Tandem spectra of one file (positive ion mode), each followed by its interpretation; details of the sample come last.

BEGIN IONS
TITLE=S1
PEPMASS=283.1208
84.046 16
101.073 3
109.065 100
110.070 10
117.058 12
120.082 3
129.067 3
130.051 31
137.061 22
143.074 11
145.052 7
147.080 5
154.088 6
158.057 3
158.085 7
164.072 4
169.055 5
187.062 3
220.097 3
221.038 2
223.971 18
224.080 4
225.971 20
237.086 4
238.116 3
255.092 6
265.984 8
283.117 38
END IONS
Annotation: Neutral losses: C6H10O4 to 137.061. By mass alone: 84.046 C4H6NO+. Tentative formulas, best first: C15H15N4O2+ (score 0.45, explains 73%). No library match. tR 2.9 min.

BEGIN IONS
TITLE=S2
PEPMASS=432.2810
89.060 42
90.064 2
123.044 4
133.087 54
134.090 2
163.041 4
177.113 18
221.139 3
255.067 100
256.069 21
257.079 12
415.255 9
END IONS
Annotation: The ion is C18H42NO10+. Some main peaks are unassigned, so the spectrum may be mixed. tR 3.0 min.

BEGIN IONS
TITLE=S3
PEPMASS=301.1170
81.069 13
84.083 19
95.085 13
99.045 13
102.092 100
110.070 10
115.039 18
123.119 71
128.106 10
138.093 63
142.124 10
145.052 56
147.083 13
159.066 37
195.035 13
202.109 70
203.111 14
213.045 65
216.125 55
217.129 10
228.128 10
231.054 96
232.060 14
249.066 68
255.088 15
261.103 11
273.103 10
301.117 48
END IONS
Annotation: By mass alone: 123.119 C9H15+, 84.083 C5H10N+. Formula: undetermined. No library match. tR 3.0 min.

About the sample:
Organism or sample type: Homo sapiens
Instrument: impact
Study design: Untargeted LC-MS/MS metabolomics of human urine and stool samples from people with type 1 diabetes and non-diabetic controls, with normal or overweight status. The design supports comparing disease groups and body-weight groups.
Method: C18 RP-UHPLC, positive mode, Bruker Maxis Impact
Material: Urine
Clinical group: type 1 diabetes
Title: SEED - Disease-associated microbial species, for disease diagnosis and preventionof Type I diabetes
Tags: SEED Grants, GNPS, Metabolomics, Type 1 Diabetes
